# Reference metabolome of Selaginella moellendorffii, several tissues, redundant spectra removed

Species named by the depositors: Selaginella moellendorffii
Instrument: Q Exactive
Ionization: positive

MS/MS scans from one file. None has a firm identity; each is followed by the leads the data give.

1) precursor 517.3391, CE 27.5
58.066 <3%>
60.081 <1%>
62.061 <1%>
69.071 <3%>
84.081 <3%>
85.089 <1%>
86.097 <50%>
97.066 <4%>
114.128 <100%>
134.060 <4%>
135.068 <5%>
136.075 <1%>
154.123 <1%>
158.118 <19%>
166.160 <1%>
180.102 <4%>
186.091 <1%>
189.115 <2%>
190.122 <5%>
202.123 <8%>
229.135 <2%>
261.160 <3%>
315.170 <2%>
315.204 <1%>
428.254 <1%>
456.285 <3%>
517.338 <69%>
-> Tentative composition C28H45N4O5+.
Peaks: m/z 517.338 precursor; m/z 202.123 C13H16NO+; m/z 190.122 C12H16NO+; m/z 180.102 C10H14NO2+; m/z 158.118 C8H16NO2+; m/z 114.128 C7H16N+; m/z 97.066 C6H9O+; m/z 86.097 C5H12N+

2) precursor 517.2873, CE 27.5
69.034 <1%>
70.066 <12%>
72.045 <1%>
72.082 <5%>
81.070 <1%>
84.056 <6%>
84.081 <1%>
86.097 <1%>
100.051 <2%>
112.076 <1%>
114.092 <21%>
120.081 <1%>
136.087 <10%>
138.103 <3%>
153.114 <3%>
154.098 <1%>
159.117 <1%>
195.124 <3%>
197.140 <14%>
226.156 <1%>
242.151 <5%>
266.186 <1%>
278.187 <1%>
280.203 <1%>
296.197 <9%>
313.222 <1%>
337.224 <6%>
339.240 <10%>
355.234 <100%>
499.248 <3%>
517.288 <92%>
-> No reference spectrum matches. Formula: undetermined. Losses from the precursor: C6H10O5 to 355.234. By mass alone: 136.087 C7H10N3+, 114.092 C6H12NO+.

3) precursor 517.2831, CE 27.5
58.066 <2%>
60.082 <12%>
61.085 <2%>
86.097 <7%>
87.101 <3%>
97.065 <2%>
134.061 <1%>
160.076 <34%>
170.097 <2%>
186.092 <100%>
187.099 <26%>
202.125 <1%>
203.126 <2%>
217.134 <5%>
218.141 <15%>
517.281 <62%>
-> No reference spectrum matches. Ranked ion formulas (unconfirmed): C28H42N2O5P+, score 0.09. By mass alone: 86.097 C5H12N+.

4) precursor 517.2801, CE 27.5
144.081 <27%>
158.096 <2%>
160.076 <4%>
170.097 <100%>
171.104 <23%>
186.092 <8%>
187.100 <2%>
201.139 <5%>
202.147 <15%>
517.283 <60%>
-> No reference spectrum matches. Formula: undetermined. By mass alone: 170.097 C12H12N+, 144.081 C10H10N+.

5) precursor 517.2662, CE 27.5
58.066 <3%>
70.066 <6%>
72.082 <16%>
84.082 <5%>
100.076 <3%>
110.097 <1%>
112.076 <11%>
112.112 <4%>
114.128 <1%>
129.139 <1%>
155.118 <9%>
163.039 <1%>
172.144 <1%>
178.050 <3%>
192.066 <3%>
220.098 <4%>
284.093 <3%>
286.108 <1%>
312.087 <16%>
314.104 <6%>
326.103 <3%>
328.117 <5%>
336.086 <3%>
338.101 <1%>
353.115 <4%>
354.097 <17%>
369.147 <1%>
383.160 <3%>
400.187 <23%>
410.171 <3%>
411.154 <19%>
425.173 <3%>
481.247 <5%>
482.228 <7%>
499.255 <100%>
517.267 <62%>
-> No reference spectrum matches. Ranked ion formulas (unconfirmed): C26H37N4O7+, score 0.29. Losses from the precursor: H2O to 499.255. By mass alone: 155.118 C8H15N2O+, 112.076 C6H10NO+.

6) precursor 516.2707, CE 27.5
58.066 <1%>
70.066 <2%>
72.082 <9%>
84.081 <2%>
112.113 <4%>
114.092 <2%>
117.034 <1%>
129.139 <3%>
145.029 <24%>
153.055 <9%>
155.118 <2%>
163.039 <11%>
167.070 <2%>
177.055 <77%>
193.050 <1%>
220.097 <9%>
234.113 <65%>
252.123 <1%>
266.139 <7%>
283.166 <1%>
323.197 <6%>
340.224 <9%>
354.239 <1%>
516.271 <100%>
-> Tentative composition C27H38N3O7+.
Peaks: m/z 516.271 precursor; m/z 340.224 C17H30N3O4+; m/z 323.197 C17H27N2O4+; m/z 266.139 C14H20NO4+; m/z 234.113 C13H16NO3+; m/z 220.097 C12H14NO3+; m/z 177.055 C10H9O3+; m/z 163.039 C9H7O3+; m/z 153.055 C8H9O3+; m/z 145.029 C9H5O2+; m/z 129.139 C7H17N2+; m/z 112.113 C7H14N+; m/z 72.082 C4H10N+

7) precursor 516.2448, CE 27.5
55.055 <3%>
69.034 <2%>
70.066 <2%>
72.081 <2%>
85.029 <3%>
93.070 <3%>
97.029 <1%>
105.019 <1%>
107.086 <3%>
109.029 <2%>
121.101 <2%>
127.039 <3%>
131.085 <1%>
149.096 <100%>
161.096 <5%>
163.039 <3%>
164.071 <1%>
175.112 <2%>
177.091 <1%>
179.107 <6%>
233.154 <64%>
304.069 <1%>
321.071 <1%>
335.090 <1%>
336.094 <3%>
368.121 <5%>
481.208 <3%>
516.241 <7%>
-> Ion C24H38NO11+, likely [M+NH4]+ of C24H34O11; structure open.
Peaks: m/z 516.241 precursor; m/z 368.121 C13H22NO11+; m/z 233.154 C15H21O2+; m/z 179.107 C11H15O2+; m/z 161.096 C11H13O+; m/z 149.096 C10H13O+

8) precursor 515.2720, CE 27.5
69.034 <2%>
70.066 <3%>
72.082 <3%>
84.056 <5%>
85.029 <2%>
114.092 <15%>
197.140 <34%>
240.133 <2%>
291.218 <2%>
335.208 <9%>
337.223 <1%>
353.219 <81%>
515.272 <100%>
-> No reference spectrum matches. Formula: undetermined. Losses from the precursor: C6H10O5 to 353.219, C6H12O6 to 335.208. By mass alone: 114.092 C6H12NO+.

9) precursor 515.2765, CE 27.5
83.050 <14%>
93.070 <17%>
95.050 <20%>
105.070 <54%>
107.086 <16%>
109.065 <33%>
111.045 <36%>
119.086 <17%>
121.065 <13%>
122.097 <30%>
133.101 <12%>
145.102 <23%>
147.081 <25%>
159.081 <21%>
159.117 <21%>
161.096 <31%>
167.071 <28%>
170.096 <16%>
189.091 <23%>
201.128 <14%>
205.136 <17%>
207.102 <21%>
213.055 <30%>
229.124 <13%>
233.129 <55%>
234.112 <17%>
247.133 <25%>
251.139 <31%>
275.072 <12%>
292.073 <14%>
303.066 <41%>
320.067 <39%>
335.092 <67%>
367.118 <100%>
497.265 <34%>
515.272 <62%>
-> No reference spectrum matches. Ranked ion formulas (unconfirmed): C28H39N2O7+, score 0.27. By mass alone: 170.096 C12H12N+, 167.071 C9H11O3+, 161.096 C11H13O+, 159.117 C12H15+, 145.102 C11H13+, 133.101 C10H13+, 122.097 C8H12N+, 121.065 C8H9O+, 119.086 C9H11+, 111.045 C6H7O2+, 109.065 C7H9O+, 107.086 C8H11+, 105.070 C8H9+, 95.050 C6H7O+, 93.070 C7H9+.

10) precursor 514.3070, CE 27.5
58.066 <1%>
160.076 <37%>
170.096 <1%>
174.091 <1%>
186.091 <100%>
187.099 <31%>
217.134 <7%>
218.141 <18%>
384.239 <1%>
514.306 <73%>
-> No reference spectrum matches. Ranked ion formulas (unconfirmed): C32H40N3O3+, score 0.46.

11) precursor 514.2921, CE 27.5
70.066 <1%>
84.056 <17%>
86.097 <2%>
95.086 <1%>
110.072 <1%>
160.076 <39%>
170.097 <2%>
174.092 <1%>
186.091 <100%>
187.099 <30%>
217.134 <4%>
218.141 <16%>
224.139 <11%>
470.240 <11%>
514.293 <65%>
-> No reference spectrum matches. Ranked ion formulas (unconfirmed): C28H40N3O6+, score 0.09.

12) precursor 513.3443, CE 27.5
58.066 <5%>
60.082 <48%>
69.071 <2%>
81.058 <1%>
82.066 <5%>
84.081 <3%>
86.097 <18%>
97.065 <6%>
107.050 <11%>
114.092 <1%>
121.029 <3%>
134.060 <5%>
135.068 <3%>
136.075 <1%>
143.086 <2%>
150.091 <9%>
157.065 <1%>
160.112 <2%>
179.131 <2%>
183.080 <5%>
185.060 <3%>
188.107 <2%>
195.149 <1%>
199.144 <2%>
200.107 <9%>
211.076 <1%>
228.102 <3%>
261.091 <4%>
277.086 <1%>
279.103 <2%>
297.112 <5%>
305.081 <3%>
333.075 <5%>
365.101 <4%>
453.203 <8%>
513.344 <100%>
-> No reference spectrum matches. Formula: undetermined. By mass alone: 150.091 C9H12NO+, 143.086 C11H11+, 107.050 C7H7O+, 97.065 C6H9O+, 86.097 C5H12N+, 84.081 C5H10N+, 82.066 C5H8N+, 69.071 C5H9+.

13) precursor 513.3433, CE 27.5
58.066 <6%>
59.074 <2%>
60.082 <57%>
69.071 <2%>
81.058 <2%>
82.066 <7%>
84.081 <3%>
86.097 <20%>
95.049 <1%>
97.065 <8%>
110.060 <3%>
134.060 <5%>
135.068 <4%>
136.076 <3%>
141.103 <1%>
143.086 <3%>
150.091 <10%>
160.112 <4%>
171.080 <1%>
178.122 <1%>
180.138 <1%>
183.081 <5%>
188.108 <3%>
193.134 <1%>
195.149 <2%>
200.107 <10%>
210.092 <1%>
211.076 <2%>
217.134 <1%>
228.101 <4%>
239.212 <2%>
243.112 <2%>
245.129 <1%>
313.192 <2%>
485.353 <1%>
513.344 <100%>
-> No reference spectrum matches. Formula: undetermined. By mass alone: 160.112 C11H14N+, 150.091 C9H12NO+, 143.086 C11H11+, 136.076 C8H10NO+, 97.065 C6H9O+, 86.097 C5H12N+, 84.081 C5H10N+.

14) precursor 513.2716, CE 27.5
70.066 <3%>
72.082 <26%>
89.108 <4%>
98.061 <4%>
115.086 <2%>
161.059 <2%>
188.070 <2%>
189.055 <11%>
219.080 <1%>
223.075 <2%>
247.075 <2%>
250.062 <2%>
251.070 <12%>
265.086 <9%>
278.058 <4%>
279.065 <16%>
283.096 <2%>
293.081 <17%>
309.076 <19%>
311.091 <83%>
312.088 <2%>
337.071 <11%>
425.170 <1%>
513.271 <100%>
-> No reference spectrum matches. Formula: undetermined. By mass alone: 98.061 C5H8NO+, 89.108 C4H13N2+.

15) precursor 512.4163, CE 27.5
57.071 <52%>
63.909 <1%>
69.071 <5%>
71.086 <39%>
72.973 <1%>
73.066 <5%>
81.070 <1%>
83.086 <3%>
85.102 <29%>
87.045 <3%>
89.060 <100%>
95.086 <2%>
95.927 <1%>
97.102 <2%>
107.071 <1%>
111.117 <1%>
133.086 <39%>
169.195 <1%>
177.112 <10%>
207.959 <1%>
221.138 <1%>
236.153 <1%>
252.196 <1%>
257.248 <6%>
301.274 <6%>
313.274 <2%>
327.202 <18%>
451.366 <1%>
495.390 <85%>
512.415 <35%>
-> Tentatively Dodecylheptaglycol, CCCCCCCCCCCCOCCOCCOCCOCCOCCOCCOCCO or a related isomer (C26H54O8, [M+NH4]+). Likely class: Organooxygen compounds.
Candidates for C26H54O8 [M+NH4]+, with the chance of each: Dodecylheptaglycol, CCCCCCCCCCCCOCCOCCOCCOCCOCCOCCOCCO 0.63; something else 0.37
Peaks: m/z 512.415 precursor; m/z 495.390 C26H55O8+; m/z 327.202 C14H31O8+; m/z 257.248 C16H33O2+; m/z 177.112 C8H17O4+; m/z 133.086 C6H13O3+; m/z 89.060 C4H9O2+; m/z 85.102 C6H13+; m/z 73.066 C4H9O+; m/z 71.086 C5H11+; m/z 69.071 C5H9+; m/z 57.071 C4H9+

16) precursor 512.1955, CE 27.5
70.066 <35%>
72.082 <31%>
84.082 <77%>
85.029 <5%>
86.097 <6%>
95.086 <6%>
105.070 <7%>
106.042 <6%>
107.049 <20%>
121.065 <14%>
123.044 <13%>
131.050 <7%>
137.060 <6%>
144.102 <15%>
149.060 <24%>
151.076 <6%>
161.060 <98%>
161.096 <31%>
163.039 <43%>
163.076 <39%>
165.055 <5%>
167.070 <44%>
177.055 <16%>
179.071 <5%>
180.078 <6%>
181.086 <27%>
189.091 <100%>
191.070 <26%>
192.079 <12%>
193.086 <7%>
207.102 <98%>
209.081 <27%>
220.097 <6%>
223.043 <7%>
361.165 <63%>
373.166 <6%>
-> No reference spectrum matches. Ranked ion formulas (unconfirmed): C24H34NO9S+, score 0.55. Under C24H34NO9S+: fragments: 373.166 C21H25O6+, 361.165 C20H25O6+, 223.043 C11H11O3S+, 220.097 C12H14NO3+, 209.081 C11H13O4+, 207.102 C12H15O3+, 193.086 C11H13O3+, 191.070 C11H11O3+, 189.091 C12H13O2+, 181.086 C10H13O3+, 179.071 C10H11O3+, 177.055 C10H9O3+, 167.070 C9H11O3+, 165.055 C9H9O3+, 163.076 C10H11O2+, 163.039 C9H7O3+, 161.096 C11H13O+, 161.060 C10H9O2+, 151.076 C9H11O2+, 149.060 C9H9O2+, 137.060 C8H9O2+, 131.050 C9H7O+, 123.044 C7H7O2+, 121.065 C8H9O+, 107.049 C7H7O+, 105.070 C8H9+, 95.086 C7H11+, 85.029 C4H5O2+.
